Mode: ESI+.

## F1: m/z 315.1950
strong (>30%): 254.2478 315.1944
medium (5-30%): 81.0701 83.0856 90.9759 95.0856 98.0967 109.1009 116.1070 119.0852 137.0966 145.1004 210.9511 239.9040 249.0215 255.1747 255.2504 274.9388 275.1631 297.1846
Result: Ion formula C20H27O3+; adduct and structure open. RT = 9.4 min

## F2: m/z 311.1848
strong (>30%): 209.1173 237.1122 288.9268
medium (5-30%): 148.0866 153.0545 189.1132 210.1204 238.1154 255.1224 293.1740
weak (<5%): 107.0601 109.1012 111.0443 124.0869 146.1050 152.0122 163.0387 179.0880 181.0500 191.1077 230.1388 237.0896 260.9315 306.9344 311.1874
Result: Likely formula C17H26O5 ([M+H]+, ion C17H27O5+). This scan alone may not settle the call. RT = 9.2 min.
Assigned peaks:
153.0545: C8H9O3+ loss of C9H18O2
191.1077: C12H15O2+ loss of C5H12O3
209.1173: C12H17O3+ loss of C5H10O2
237.1122: C13H17O4+ loss of C4H10O
255.1224: C13H19O5+ loss of C4H8
293.1740: C17H25O4+ loss of H2O
311.1874: C17H27O5+ (precursor)

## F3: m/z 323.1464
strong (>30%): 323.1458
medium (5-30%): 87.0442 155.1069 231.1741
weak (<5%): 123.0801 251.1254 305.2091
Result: Likely formula C15H24O6 ([M+Na]+, ion C15H24NaO6+). RT = 9.2 min.
Assigned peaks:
87.0442: C4H7O2+
123.0801: C8H11O+
155.1069: C9H15O2+ loss of C6H9NaO4
251.1254: C12H20NaO4+ loss of C3H4O2
323.1458: C15H24NaO6+ (precursor)

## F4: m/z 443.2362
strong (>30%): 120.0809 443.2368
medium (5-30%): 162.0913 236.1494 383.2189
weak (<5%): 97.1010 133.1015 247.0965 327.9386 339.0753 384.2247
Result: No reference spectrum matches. No confident formula. Small ions: 133.1015 C10H13+, 120.0809 C8H10N+, 97.1010 C7H13+. RT = 9.4 min

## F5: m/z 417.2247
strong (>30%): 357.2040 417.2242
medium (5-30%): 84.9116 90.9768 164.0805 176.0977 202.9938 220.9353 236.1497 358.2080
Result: Ion formula probably C22H34NaO6+. This scan alone may not settle the call. RT = 9.2 min.
Assigned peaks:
357.2040: C20H30NaO4+ loss of C2H4O2
417.2242: C22H34NaO6+ (precursor)

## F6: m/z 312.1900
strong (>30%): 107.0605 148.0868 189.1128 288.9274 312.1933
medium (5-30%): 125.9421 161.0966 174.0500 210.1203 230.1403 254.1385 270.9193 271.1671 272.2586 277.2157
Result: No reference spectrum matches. No confident formula. Small ions: 148.0868 C8H10N3+, 107.0605 C6H7N2+. RT = 9.3 min

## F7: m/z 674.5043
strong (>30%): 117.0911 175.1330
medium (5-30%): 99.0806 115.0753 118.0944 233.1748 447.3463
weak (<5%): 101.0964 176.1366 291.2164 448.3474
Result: [M+NH4]+ of C33H68O12, probably PPG (11), CC(O)COC(C)COC(C)COC(C)COC(C)COC(C)COC(C)COC(C)COC(C)COC(C)COC(C)CO. Class: Organooxygen compounds. RT = 9.5 min.
Chance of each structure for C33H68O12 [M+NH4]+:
PPG (11), CC(O)COC(C)COC(C)COC(C)COC(C)COC(C)COC(C)COC(C)COC(C)COC(C)COC(C)CO (71%)
something else (29%)
Assigned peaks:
99.0806: C6H11O+
101.0964: C6H13O+
115.0753: C6H11O2+
117.0911: C6H13O2+
175.1330: C9H19O3+
233.1748: C12H25O4+

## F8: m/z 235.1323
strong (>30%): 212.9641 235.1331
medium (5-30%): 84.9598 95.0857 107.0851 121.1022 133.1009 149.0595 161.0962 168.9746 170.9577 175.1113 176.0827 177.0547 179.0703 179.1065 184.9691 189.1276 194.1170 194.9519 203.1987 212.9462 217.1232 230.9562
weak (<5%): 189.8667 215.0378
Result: Ion formula probably C14H19O3+. This scan alone may not settle the call. RT = 9.5 min

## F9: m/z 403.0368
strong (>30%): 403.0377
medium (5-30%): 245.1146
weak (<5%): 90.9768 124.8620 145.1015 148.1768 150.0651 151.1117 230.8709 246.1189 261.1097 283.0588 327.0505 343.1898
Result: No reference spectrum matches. No confident formula. Small ions: 151.1117 C10H15O+, 145.1015 C11H13+. RT = 9.4 min

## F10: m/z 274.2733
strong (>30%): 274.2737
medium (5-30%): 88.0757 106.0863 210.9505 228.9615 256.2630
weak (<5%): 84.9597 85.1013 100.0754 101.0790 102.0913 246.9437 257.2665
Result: Ion formula C16H36NO2+; adduct and structure open. RT = 9.3 min

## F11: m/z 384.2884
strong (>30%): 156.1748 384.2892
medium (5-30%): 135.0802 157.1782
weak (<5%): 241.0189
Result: Ion formula probably C25H38NO2+. RT = 9.3 min.
Assigned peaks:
135.0802: C9H11O+
156.1748: C10H22N+
384.2892: C25H38NO2+ (precursor)

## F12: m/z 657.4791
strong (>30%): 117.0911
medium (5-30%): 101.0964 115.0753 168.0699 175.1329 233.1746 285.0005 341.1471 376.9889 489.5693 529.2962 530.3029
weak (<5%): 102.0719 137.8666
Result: [M+H]+ of C33H68O12, probably PPG (11), CC(O)COC(C)COC(C)COC(C)COC(C)COC(C)COC(C)COC(C)COC(C)COC(C)COC(C)CO. RT = 9.5 min.
Chance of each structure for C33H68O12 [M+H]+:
PPG (11), CC(O)COC(C)COC(C)COC(C)COC(C)COC(C)COC(C)COC(C)COC(C)COC(C)COC(C)CO (85%)
something else (15%)
Assigned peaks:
101.0964: C6H13O+
115.0753: C6H11O2+
117.0911: C6H13O2+
175.1329: C9H19O3+
233.1746: C12H25O4+

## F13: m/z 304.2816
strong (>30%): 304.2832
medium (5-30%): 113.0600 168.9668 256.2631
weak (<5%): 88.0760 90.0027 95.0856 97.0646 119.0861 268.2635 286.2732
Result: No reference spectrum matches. No confident formula. Small ions: 95.0856 C7H11+, 88.0760 C4H10NO+. RT = 9.3 min

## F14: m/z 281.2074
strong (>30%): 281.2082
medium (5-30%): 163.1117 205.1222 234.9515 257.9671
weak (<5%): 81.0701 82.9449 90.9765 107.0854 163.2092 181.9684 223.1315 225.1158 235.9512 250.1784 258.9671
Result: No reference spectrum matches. No confident formula. Small ions: 81.0701 C6H9+. RT = 9.4 min

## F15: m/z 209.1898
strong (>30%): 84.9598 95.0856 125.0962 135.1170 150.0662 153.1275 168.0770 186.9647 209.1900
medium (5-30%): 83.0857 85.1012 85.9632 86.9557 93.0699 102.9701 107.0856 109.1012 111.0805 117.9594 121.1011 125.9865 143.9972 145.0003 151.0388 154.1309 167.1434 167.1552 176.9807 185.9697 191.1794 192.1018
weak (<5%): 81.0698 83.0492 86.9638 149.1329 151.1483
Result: Ion formula C14H25O+; adduct and structure open. RT = 9.4 min

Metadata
Source given for the study: environmental samples
Mass spectrometer: Q Exactive
Preparation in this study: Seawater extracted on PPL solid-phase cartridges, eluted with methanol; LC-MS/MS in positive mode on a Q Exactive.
Run details: method: positive mode; extract: PPL solid-phase extraction; material: seawater dissolved organic matter
Study: Marine DOM Hawaii K-Bay Survey
Keywords: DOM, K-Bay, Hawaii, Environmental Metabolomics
